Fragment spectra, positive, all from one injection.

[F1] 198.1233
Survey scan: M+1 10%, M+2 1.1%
60.0807[277] = C3H10N+ protonated trimethylamine / 68.0495[77] = C4H6N+ (loss of C5H10N2O2) / 95.0602[999] = C5H7N2+ (loss of C4H9NO2) /
154.1337[263] = C8H16N3+ (loss of CO2) / 198.1234[53] = C9H16N3O2+ (precursor)
Annotation: Likely Hercynine, C[N+](C)(C)C(Cc1cnc[nH]1)C(=O)[O-] (C9H15N3O2, [M+H]+). Likely class: Carboxylic acids and derivatives. It comes off at 10.8 min. Energy setting: 50.
Chance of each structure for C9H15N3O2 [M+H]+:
Hercynine, C[N+](C)(C)C(Cc1cnc[nH]1)C(=O)[O-]: 0.71
none of these: 0.29

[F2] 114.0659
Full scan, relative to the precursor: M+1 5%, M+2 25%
43.0178[95] = C2H3O+ (loss of C2H5N3) / 44.0494[994] = C2H6N+ (loss of C2H2N2O) / 58.0652[69] = C3H8N+ (loss of CN2O) /
67.9514[32] / 70.0649[53] / 71.0689[38] /
72.0807[180] / 75.0608[33] / 86.0599[69] /
86.0711[79] = C3H8N3+ (loss of CO) / 97.0842[36] / 114.0660[999] = C4H8N3O+ (precursor)
Annotation: Likely Creatinine, CN1CC(=O)NC1=N (C4H7N3O, [M+H]+). Likely class: Carboxylic acids and derivatives. It comes off at 10.8 min. Energy setting: 50.
Chance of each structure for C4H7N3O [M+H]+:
Creatinine, CN1CC(=O)NC1=N: 0.87
none of these: 0.13

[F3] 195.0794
45.0334[999] = C2H5O+ (loss of C4H10N2O2S) / 63.0655[135] / 88.9774[132] /
89.0597[330] = C4H9O2+ (loss of C2H6N2OS) / 153.0484[151] / 170.0375[137]
Annotation: Tentatively 2-piperazin-1-ylethanesulfonic acid, O=S(=O)(O)CCN1CCNCC1 (C6H14N2O3S, [M+H]+). This scan alone may not settle the call. The spectrum may be mixed. It comes off at 10.8 min. Energy setting: 50.
Chance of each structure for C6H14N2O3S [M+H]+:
2-piperazin-1-ylethanesulfonic acid, O=S(=O)(O)CCN1CCNCC1: 0.62
none of these: 0.38

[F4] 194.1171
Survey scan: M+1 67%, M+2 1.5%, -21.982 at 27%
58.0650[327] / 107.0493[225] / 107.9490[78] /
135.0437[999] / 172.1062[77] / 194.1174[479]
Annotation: Precursor loses C3H9N to 135.0437. Fragments with one fitting formula: 107.0493 C7H7O+, 58.0650 C3H8N+. It comes off at 10.8 min. Energy setting: 50.

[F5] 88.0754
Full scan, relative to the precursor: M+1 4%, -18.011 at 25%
43.0178[270] = C2H3O+ (loss of C2H7N) / 70.0652[639] = C4H8N+ (loss of H2O) / 72.9767[89] /
88.0754[999] = C4H10NO+ (precursor)
Annotation: Ion C4H10NO+, likely [M+H]+ of C4H9NO; structure open. It comes off at 10.8 min. Energy setting: 50.
Chance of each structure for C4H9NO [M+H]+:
2-(1-Aziridinyl)ethanol, OCCN1CC1: 0.14
none of these: 0.86

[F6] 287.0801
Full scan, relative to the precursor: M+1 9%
97.0046[586] = CH6O3P+ (loss of C8H15O3P) / 139.9945[521] / 177.0682[999] = C7H14O3P+ (loss of C2H7O3P) /
180.0796[565] / 183.9643[477]
Annotation: Tentatively CCC1(COP(C)(=O)OC)COP(C)(=O)OC1 (C9H20O6P2, [M+H]+). This scan alone may not settle the call. It comes off at 10.8 min. Energy setting: 50.
Chance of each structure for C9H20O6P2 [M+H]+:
CCC1(COP(C)(=O)OC)COP(C)(=O)OC1: 0.51
none of these: 0.49

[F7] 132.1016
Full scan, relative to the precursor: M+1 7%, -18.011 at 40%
44.0494[94] = C2H6N+ (loss of C4H8O2) / 69.0700[86] = C5H9+ (loss of CH5NO2) / 79.8776[35] /
86.0601[37] / 86.0962[999] = C5H12N+ (loss of CH2O2) / 132.1022[52] = C6H14NO2+ (precursor)
Annotation: [M+H]+ of C6H13NO2; probably Leucine, CC(C)CC(N)C(=O)O or a near isomer. Likely class: Carboxylic acids and derivatives. It comes off at 10.8 min. Energy setting: 50.
Chance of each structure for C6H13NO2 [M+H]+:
Leucine, CC(C)CC(N)C(=O)O: 0.82
none of these: 0.18

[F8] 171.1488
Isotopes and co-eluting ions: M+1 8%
46.0626[167] / 46.0649[999] = C2H8N+ (loss of C7H11NO) / 55.0543[525] = C4H7+ (loss of C5H12N2O) /
57.0699[219] = C4H9+ (loss of C5H10N2O) / 72.0445[855] = C3H6NO+ (loss of C6H13N) / 83.0851[208] = C6H11+ from *C1CCCCC1 /
89.0709[445] = C3H9N2O+ (loss of C6H10) / 171.1490[394] = C9H19N2O+ (precursor)
Annotation: Likely 3-Cyclohexyl-1,1-dimethylurea, CN(C)C(=O)NC1CCCCC1 (C9H18N2O, [M+H]+). Likely class: Organic carbonic acids and derivatives. It comes off at 10.8 min. Energy setting: 50.
Chance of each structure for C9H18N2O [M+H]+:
3-Cyclohexyl-1,1-dimethylurea, CN(C)C(=O)NC1CCCCC1: 0.87
none of these: 0.13

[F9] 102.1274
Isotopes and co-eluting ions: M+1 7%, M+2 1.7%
46.0651[81] = C2H8N+ (loss of C4H8) / 58.0651[93] = C3H8N+ (loss of C3H8) / 74.0965[169] = C4H12N+ (loss of C2H4) /
102.1276[999] = C6H16N+ (precursor)
Annotation: Likely Triethylamine, CCN(CC)CC (C6H15N, [M+H]+). Likely class: Organonitrogen compounds. It comes off at 10.8 min. Energy setting: 50.
Chance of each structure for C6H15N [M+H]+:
Triethylamine, CCN(CC)CC: 0.71
none of these: 0.29

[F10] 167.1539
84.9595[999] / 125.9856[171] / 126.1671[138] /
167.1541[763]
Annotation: Tentative composition C10H19N2+. Some main peaks are unassigned, so the spectrum may be mixed. The spectrum may be mixed. It comes off at 10.8 min. Energy setting: 50.

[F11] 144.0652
72.0807[999] = C4H10N+ (loss of C2O3) / 96.0442[162] = C5H6NO+ (loss of CH4O2) / 98.0601[325] = C5H8NO+ (loss of CH2O2) /
144.0654[722] = C6H10NO3+ (precursor)
Annotation: Ion C6H10NO3+, likely [M+H]+ of C6H9NO3; structure open. The spectrum may be mixed. It comes off at 10.8 min. Energy setting: 50.
Chance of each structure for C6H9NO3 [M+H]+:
Trimethadione, CN1C(=O)OC(C)(C)C1=O: 0.23
none of these: 0.77

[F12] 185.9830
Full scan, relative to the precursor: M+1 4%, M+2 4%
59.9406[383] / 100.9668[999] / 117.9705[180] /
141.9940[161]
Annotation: Reads as inorganic or metal-containing ion. It comes off at 10.9 min. Energy setting: 50.

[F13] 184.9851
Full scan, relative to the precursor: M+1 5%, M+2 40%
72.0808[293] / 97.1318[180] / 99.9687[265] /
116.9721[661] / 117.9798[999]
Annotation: Reads as inorganic or metal-containing ion. It comes off at 10.9 min. Energy setting: 50.

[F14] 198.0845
60.0807[279] = C3H10N+ (loss of C3H3N2NaO3) / 68.0495[83] = C4H6N+ (loss of C2H7N2NaO3) / 95.0603[999] = C5H7N2+ (loss of CH6NNaO3) /
154.1337[165]
Annotation: Likely Citrulline, NC(=O)NCCCC(N)C(=O)O (C6H13N3O3, [M+Na]+). Likely class: Carboxylic acids and derivatives. Another ion of the same compound would help confirm this. The spectrum may be mixed. It comes off at 10.9 min. Energy setting: 50.

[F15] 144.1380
72.0808[999] = C4H10N+ (loss of C4H8O) / 98.0599[454] / 108.1307[169]
Annotation: Ion C8H18NO+, likely [M+H]+ of C8H17NO; structure open. The spectrum may be mixed. It comes off at 10.9 min. Energy setting: 50.

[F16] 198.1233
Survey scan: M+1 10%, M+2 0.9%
60.0806[280] = C3H10N+ protonated trimethylamine / 68.0496[52] = C4H6N+ (loss of C5H10N2O2) / 95.0602[999] = C5H7N2+ (loss of C4H9NO2) /
154.1337[259] = C8H16N3+ (loss of CO2) / 198.1236[72] = C9H16N3O2+ (precursor)
Annotation: Likely Hercynine, C[N+](C)(C)C(Cc1cnc[nH]1)C(=O)[O-] (C9H15N3O2, [M+H]+). It comes off at 10.9 min. Energy setting: 50.
Chance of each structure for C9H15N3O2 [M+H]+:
Hercynine, C[N+](C)(C)C(Cc1cnc[nH]1)C(=O)[O-]: 0.71
none of these: 0.29

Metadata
Organism or sample type: Homo sapiens (uninfected)
MS platform: Thermo Orbitrap Exploris 240
Material: red blood cells
Health: uninfected
Time: 12 h
Treatment: vehicle (DMSO)
Run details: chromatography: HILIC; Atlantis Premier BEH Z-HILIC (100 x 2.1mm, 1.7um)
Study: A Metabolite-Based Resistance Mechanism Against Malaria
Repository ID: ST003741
